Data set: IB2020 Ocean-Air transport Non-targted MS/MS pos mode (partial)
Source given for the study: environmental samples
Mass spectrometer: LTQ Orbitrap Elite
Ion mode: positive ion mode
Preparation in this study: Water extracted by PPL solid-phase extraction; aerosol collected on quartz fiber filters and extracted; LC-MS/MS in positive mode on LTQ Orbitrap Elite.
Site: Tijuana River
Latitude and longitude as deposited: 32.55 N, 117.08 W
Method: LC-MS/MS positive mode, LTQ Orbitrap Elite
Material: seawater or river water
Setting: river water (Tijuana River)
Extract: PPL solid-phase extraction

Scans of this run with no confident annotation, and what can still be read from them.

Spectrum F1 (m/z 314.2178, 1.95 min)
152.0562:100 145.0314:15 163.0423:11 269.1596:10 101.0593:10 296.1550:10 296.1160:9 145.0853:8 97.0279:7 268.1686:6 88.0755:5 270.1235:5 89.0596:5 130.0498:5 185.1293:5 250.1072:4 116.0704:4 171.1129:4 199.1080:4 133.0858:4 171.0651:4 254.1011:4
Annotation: Ion formula probably C13H32NO7+. A better scan would help confirm this.

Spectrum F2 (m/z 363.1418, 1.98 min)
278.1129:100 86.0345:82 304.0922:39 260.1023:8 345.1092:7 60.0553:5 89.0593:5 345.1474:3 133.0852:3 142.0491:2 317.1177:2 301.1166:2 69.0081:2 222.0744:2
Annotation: The ion is C12H28O10P+. A better scan would help confirm this.

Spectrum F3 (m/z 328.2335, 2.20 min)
133.0854:100[C6H13O3+] 283.1743:95[C12H27O7+ (C2H7N lost)] 196.1437:80 89.0592:71[C4H9O2+] 177.1114:33[C8H17O4+] 303.1275:14 239.1480:12[C10H23O6+ (C4H11NO lost)] 302.1233:12 195.1223:9[C8H19O5+] 259.1183:8 132.0438:7 260.1223:7 310.1659:6 151.0954:5[C6H15O4+] 107.0698:5[C4H11O3+] 285.0950:4 128.0692:3 178.1333:3 139.0509:3 269.0642:3 310.1327:3 284.1113:3
Annotation: Ion C14H34NO7+, likely [M+NH4]+ of C14H30O7; structure open. (p = 0.85).
Structure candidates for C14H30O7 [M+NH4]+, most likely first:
0.59 CCOCCOCCOCCOCCOCCOCCO
0.41 other

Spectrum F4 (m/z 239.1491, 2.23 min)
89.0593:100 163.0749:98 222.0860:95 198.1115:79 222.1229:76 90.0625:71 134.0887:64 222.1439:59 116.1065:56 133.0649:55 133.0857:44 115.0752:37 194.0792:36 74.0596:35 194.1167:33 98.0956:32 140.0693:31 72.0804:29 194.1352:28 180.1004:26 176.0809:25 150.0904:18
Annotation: By mass alone: 133.0857 C6H13O3+, 116.1065 C6H14NO+, 98.0956 C6H12N+, 89.0593 C4H9O2+, 74.0596 C3H8NO+, 72.0804 C4H10N+. Often a marker: 133.0857 (polyethylene glycol unit), 89.0593 (polyethylene glycol unit); isomers are possible. Formula: undetermined. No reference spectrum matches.

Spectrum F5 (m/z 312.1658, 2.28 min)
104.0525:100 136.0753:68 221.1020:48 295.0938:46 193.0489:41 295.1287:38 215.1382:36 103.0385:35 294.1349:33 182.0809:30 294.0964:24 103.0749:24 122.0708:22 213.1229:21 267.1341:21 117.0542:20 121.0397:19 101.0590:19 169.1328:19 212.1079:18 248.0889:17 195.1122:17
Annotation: Ion formula probably C12H26NO8+. A better scan would help confirm this.

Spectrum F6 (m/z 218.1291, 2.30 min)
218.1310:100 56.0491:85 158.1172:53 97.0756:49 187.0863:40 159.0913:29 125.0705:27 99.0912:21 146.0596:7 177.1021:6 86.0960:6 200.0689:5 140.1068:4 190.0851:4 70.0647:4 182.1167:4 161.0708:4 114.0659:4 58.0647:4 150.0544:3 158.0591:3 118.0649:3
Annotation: Mass differences fit CH5N to 187.0863. By mass alone: 159.0913 C10H11N2+, 140.1068 C8H14NO+, 125.0705 C6H9N2O+, 99.0912 C5H11N2+, 97.0756 C5H9N2+, 86.0960 C5H12N+, 56.0491 C3H6N+. Often a marker: 159.0913 (tryptophan immonium); isomers are possible. Formula: undetermined. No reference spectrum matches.

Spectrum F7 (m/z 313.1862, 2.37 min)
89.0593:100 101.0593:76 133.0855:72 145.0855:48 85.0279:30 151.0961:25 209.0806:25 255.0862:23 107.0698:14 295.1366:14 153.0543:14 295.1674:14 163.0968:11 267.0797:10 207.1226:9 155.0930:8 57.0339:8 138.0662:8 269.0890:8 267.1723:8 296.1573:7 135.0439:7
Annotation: Formula candidates: C13H29O8+ (62% of fragment height); C14H25N4O4+ (77% of fragment height). Top candidate: [M+H]+ of C13H28O8. Assuming C13H29O8+: fragments: 207.1226 C9H19O5+, 163.0968 C7H15O4+, 153.0543 C8H9O3+, 151.0961 C6H15O4+, 145.0855 C7H13O3+, 135.0439 C8H7O2+, 133.0855 C6H13O3+, 107.0698 C4H11O3+, 101.0593 C5H9O2+, 89.0593 C4H9O2+, 85.0279 C4H5O2+, 57.0339 C3H5O+. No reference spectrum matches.

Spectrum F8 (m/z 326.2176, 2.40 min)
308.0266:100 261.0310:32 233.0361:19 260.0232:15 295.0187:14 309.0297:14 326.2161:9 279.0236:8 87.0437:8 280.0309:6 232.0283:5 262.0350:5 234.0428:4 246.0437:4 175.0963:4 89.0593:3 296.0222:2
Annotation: Ion C14H32NO7+, likely [M+NH4]+ of C14H28O7; structure open. Much of the strong signal is not assigned to this ion.
